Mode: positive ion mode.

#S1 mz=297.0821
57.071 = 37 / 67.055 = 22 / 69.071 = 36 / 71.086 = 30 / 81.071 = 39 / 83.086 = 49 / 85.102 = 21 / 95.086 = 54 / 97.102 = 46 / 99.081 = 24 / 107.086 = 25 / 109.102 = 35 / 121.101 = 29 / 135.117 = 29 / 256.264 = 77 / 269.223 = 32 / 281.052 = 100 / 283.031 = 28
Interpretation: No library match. Formula: undetermined. Small ions: 95.086 C7H11+, 85.102 C6H13+, 83.086 C6H11+, 81.071 C6H9+, 71.086 C5H11+, 69.071 C5H9+, 67.055 C5H7+, 57.071 C4H9+. RT = 13.8 min

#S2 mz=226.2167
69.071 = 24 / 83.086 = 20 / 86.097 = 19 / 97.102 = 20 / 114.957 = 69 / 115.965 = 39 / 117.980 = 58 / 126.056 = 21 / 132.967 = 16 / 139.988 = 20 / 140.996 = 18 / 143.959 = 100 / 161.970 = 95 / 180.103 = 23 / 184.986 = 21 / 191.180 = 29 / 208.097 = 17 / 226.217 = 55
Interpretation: Tentative composition C14H28NO+. Much of the strong signal is not assigned to this ion. RT = 13.8 min

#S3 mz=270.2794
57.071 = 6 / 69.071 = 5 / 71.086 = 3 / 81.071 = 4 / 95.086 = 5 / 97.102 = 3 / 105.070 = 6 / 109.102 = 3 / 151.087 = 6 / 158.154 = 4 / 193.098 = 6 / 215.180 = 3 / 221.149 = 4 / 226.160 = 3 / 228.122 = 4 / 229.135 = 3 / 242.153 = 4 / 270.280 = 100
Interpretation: Tentative composition C17H36NO+. This scan alone may not settle the call. RT = 13.8 min

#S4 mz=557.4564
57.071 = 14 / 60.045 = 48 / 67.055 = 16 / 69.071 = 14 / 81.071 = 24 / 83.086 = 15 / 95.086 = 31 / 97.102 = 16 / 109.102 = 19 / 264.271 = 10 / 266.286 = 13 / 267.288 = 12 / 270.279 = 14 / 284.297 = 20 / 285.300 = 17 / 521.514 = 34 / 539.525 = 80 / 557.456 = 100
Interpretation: Tentative composition C36H61O4+. This ion alone may not settle the call. Much of the strong signal is not assigned to this ion. RT = 13.8 min

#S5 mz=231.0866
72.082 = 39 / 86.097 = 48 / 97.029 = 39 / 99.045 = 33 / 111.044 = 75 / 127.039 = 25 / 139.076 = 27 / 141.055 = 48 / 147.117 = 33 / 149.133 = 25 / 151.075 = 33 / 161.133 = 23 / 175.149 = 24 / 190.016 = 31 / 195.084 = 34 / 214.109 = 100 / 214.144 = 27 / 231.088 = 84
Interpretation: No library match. Formula: undetermined. Neutral losses: C5H8O4 to 99.045. Small ions: 141.055 C7H9O3+, 111.044 C6H7O2+, 99.045 C5H7O2+, 97.029 C5H5O2+, 72.082 C4H10N+. RT = 13.8 min

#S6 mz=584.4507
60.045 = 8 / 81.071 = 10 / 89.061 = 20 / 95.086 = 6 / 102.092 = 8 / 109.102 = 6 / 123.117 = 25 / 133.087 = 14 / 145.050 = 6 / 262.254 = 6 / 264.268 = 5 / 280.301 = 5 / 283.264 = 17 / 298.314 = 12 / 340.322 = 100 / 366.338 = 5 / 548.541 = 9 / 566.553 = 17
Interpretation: Tentative composition C33H62NO7+. The call may need more than this one scan. RT = 13.8 min.
Peak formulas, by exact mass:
m/z 81.071 C6H9+
m/z 95.086 C7H11+
m/z 109.102 C8H13+
m/z 123.117 C9H15+
m/z 145.050 C6H9O4+
m/z 262.254 C18H32N+
m/z 280.301 C19H38N+
m/z 283.264 C18H35O2+
m/z 340.322 C21H42NO2+
m/z 366.338 C23H44NO2+

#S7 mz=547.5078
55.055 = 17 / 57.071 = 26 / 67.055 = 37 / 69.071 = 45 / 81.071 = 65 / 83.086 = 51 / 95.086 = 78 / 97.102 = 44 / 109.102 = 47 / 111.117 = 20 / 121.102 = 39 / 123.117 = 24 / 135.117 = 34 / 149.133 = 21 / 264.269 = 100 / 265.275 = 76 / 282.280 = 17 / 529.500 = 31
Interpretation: Tentative composition C36H67O3+. This ion alone may not settle the call. RT = 13.8 min.
Peak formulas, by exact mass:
m/z 55.055 C4H7+
m/z 57.071 C4H9+
m/z 67.055 C5H7+
m/z 69.071 C5H9+
m/z 81.071 C6H9+
m/z 83.086 C6H11+
m/z 95.086 C7H11+
m/z 97.102 C7H13+
m/z 109.102 C8H13+
m/z 111.117 C8H15+
m/z 121.102 C9H13+
m/z 123.117 C9H15+
m/z 135.117 C10H15+
m/z 149.133 C11H17+
m/z 529.500 C36H65O2+ loss of H2O

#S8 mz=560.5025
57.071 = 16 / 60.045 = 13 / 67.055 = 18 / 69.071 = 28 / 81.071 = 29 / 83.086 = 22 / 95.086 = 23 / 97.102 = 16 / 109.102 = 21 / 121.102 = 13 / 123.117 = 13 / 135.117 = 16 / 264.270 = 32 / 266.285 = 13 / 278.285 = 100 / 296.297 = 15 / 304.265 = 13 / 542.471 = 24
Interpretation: Tentative composition C36H66NO3+. The call may need more than this one scan. RT = 13.8 min.
Peak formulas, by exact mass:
m/z 57.071 C4H9+
m/z 60.045 C2H6NO+
m/z 67.055 C5H7+
m/z 69.071 C5H9+
m/z 81.071 C6H9+
m/z 83.086 C6H11+
m/z 95.086 C7H11+
m/z 97.102 C7H13+
m/z 109.102 C8H13+
m/z 121.102 C9H13+
m/z 123.117 C9H15+
m/z 135.117 C10H15+
m/z 264.270 C18H34N+
m/z 266.285 C18H36N+
m/z 278.285 C19H36N+
m/z 296.297 C19H38NO+
m/z 304.265 C20H34NO+
m/z 542.471 C36H62O3+•

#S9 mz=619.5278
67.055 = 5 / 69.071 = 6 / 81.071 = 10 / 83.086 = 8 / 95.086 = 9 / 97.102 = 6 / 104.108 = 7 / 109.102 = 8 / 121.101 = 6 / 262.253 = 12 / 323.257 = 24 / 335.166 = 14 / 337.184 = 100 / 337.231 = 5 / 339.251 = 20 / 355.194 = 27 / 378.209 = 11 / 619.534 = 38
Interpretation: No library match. Formula: undetermined. Small ions: 121.101 C9H13+, 109.102 C8H13+, 104.108 C5H14NO+, 97.102 C7H13+, 95.086 C7H11+, 83.086 C6H11+, 81.071 C6H9+, 69.071 C5H9+, 67.055 C5H7+. RT = 13.8 min

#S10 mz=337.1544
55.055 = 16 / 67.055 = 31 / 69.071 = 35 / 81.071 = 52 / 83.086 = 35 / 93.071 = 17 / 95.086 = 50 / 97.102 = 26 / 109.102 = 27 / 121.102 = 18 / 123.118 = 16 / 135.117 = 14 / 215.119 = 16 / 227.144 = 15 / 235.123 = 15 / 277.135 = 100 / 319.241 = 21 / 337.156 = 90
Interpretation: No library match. Ranked ion formulas (unconfirmed): C20H21N2O3+ (score 0.70, explains 82%). Top candidate: [M+H]+ of C20H20N2O3. Under C20H21N2O3+: main product ions: 277.135 C18H17N2O+, 235.123 C16H15N2+, 227.144 C16H19O+, 215.119 C13H15N2O+, 135.117 C10H15+, 123.118 C9H15+, 121.102 C9H13+, 109.102 C8H13+, 97.102 C7H13+, 95.086 C7H11+, 93.071 C7H9+, 83.086 C6H11+, 81.071 C6H9+, 69.071 C5H9+, 67.055 C5H7+, 55.055 C4H7+. Neutral losses: C2H4O2 to 277.135. RT = 13.8 min

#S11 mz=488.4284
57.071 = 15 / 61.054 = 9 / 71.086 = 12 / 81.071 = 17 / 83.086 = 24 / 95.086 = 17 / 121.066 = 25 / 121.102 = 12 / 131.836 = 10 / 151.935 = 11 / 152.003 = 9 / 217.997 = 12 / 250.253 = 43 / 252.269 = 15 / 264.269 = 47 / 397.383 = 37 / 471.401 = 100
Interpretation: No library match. Formula: undetermined. Small ions: 121.102 C9H13+, 121.066 C8H9O+, 95.086 C7H11+, 83.086 C6H11+. RT = 13.8 min

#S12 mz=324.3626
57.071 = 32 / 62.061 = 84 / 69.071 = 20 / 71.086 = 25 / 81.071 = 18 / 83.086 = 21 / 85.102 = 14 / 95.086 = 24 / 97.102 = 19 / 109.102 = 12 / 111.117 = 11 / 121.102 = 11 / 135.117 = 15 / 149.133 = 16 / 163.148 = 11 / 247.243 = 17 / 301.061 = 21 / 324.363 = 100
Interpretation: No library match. Formula: undetermined. Small ions: 121.102 C9H13+, 111.117 C8H15+, 109.102 C8H13+, 97.102 C7H13+, 95.086 C7H11+, 85.102 C6H13+, 83.086 C6H11+, 81.071 C6H9+, 71.086 C5H11+, 69.071 C5H9+, 62.061 C2H8NO+, 57.071 C4H9+. RT = 13.8 min

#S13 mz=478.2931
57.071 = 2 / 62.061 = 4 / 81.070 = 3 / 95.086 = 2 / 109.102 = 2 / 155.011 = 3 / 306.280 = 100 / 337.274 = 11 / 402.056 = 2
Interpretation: Tentatively GP-NAE 18:2, CCCCCC=CCC=CCCCCCCCC(=O)NCCOP(=O)(O)OCC(O)CO or a related isomer (C23H44NO7P, [M+H]+). Likely class: Glycerophospholipids. RT = 13.8 min.
Structure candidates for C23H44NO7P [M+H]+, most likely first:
GP-NAE 18:2, CCCCCC=CCC=CCCCCCCCC(=O)NCCOP(=O)(O)OCC(O)CO (0.54)
none of these (0.46)
Peak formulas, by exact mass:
m/z 306.280 C20H36NO+

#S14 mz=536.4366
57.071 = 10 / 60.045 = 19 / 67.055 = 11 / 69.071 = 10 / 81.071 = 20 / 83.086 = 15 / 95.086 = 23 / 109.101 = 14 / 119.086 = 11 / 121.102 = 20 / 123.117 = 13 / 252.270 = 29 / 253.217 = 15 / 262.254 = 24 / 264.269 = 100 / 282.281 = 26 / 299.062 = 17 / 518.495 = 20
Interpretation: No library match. Formula: undetermined. Small ions: 123.117 C9H15+, 121.102 C9H13+, 119.086 C9H11+, 109.101 C8H13+, 95.086 C7H11+, 83.086 C6H11+, 81.071 C6H9+, 69.071 C5H9+, 67.055 C5H7+, 57.071 C4H9+. RT = 13.8 min

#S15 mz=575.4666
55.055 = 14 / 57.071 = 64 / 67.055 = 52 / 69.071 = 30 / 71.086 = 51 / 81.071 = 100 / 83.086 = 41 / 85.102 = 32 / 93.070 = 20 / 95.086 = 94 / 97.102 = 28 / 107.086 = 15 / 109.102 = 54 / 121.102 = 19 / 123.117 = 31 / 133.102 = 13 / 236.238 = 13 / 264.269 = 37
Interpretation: Tentative composition C36H63O5+. RT = 13.8 min.
Peak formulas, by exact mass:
m/z 55.055 C4H7+
m/z 57.071 C4H9+
m/z 67.055 C5H7+
m/z 69.071 C5H9+
m/z 71.086 C5H11+
m/z 81.071 C6H9+
m/z 83.086 C6H11+
m/z 85.102 C6H13+
m/z 93.070 C7H9+
m/z 95.086 C7H11+
m/z 97.102 C7H13+
m/z 107.086 C8H11+
m/z 109.102 C8H13+
m/z 121.102 C9H13+
m/z 123.117 C9H15+
m/z 133.102 C10H13+

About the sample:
Source given for the study: cereal vinegar sediment (food)
MS platform: Q Exactive HF-X
Study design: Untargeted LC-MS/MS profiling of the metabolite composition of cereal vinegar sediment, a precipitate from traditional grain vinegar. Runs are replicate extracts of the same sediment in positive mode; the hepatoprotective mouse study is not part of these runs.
Sample metadata: material: cereal vinegar sediment; extract: 80% methanol; method: positive mode, HSS T3, Q Exactive HF-X
Study: LC-MS raw data for cereal vinegar sediments
Accession: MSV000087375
